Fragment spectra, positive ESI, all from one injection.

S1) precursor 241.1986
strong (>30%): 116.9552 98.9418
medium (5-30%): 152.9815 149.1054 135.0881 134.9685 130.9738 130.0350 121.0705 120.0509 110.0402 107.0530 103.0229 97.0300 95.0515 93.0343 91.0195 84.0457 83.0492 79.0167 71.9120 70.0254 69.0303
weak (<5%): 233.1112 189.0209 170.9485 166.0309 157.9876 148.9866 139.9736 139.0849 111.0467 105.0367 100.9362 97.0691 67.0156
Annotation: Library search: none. No formula scored well. tR 4.6 min.

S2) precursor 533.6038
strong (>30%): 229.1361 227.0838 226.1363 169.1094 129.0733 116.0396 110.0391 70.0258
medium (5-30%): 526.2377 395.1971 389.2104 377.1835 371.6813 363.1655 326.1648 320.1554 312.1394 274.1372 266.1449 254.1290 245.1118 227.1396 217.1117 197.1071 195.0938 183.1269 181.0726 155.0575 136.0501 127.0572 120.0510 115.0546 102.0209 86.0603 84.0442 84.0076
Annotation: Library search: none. No formula scored well. Low-mass fragments fit 115.0546 C9H7+, 86.0603 C4H8NO+, 84.0442 C4H6NO+, 84.0076 C3H2NO2+. tR 4.6 min.

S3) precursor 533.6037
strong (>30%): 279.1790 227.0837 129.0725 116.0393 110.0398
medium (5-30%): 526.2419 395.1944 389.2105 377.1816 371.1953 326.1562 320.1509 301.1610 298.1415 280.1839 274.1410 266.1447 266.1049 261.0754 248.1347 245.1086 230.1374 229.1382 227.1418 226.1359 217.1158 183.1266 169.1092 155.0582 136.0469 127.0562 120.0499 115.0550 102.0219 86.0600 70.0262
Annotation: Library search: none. No formula scored well. Low-mass fragments fit 115.0550 C9H7+, 86.0600 C4H8NO+. tR 4.6 min.

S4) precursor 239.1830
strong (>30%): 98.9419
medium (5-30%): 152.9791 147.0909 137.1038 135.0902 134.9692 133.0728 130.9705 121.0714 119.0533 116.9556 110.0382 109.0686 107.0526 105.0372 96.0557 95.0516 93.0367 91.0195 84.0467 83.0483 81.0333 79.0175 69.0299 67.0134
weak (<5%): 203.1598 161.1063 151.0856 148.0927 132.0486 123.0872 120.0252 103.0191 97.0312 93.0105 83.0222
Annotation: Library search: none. No formula scored well. tR 4.7 min.

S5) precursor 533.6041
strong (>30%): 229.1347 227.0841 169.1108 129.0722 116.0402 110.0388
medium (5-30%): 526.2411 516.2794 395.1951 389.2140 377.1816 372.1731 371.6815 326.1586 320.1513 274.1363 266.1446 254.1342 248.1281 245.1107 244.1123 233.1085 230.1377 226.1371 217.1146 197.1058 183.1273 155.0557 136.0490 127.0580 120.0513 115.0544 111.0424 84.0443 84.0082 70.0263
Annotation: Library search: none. No formula scored well. Low-mass fragments fit 115.0544 C9H7+, 84.0443 C4H6NO+, 84.0082 C3H2NO2+. tR 4.8 min.

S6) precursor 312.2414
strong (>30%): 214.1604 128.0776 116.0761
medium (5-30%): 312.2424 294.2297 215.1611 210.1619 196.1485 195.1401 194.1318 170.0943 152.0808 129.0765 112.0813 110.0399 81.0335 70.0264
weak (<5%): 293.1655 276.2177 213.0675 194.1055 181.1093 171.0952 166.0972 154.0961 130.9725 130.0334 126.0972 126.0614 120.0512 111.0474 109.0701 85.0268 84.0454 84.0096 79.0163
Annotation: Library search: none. No formula scored well. Losses from the precursor: H2O to 294.2297. Low-mass fragments fit 81.0335 C5H5O+. tR 4.9 min.

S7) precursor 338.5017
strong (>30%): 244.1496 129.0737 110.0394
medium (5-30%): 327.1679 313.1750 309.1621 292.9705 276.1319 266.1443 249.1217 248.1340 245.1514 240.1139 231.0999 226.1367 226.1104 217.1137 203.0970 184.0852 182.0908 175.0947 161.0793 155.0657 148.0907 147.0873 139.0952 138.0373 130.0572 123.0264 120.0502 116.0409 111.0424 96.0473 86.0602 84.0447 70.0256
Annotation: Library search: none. No formula scored well. Low-mass fragments fit 86.0602 C4H8NO+, 84.0447 C4H6NO+. tR 5.0 min.

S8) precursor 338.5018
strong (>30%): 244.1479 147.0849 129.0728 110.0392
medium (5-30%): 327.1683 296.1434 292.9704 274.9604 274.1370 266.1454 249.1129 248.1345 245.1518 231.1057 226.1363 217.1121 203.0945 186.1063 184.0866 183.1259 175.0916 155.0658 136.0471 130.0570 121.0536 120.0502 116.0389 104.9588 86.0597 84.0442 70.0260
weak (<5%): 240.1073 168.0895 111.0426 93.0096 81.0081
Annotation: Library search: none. No formula scored well. Low-mass fragments fit 86.0597 C4H8NO+, 84.0442 C4H6NO+. tR 5.0 min.

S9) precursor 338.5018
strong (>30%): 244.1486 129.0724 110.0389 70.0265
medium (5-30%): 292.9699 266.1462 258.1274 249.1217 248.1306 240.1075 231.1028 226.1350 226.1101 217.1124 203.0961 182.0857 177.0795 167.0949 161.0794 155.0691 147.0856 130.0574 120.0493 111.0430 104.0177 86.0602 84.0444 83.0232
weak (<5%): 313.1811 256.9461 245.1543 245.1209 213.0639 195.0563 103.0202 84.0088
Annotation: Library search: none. No formula scored well. Low-mass fragments fit 86.0602 C4H8NO+, 84.0444 C4H6NO+, 83.0232 C3H3N2O+. tR 5.0 min.

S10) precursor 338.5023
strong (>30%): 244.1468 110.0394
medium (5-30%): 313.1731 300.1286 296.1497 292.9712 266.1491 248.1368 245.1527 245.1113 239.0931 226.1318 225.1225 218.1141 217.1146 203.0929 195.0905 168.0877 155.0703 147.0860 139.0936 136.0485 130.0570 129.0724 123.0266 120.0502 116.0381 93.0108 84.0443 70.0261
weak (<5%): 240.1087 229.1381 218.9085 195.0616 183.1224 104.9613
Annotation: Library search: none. No formula scored well. Low-mass fragments fit 84.0443 C4H6NO+. tR 5.0 min.

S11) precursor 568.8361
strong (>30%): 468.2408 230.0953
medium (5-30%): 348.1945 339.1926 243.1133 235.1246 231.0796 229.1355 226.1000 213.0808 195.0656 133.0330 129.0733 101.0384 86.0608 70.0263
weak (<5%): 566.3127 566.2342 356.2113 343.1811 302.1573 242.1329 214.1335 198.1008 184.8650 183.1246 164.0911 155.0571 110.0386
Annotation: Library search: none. No formula scored well. Low-mass fragments fit 101.0384 C8H5+, 86.0608 C4H8NO+. tR 5.4 min.

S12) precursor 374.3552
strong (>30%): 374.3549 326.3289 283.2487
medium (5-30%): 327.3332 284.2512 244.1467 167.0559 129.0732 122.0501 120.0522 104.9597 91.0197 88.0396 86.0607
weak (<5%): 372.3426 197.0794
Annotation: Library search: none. No formula scored well. Low-mass fragments fit 88.0396 C3H6NO2+, 86.0607 C4H8NO+. tR 5.8 min.

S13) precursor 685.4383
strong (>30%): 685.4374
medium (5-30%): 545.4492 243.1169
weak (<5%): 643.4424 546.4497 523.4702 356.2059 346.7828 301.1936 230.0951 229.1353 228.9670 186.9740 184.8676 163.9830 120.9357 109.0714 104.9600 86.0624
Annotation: Best ion formula, uncertain: C42H63NaO4P+. Another ion of the same compound would help confirm this. tR 6.4 min.

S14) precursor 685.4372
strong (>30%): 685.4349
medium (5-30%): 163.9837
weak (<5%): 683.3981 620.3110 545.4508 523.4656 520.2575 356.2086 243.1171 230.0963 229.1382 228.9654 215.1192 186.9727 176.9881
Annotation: Ion formula C42H63NaO4P+; adduct and structure open. Another ion of the same compound would help confirm this. tR 6.4 min.

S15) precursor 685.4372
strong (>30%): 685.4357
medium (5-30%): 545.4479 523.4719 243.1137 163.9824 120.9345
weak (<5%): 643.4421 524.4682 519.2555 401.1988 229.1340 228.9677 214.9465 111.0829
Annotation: Ion formula C42H63NaO4P+; adduct and structure open. Another ion of the same compound would help confirm this. tR 6.4 min.

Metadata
Species: Paenibacillus
MS platform: impact HD
Time: 48 h
Medium: BHI
Material: bacterial culture extract
Title: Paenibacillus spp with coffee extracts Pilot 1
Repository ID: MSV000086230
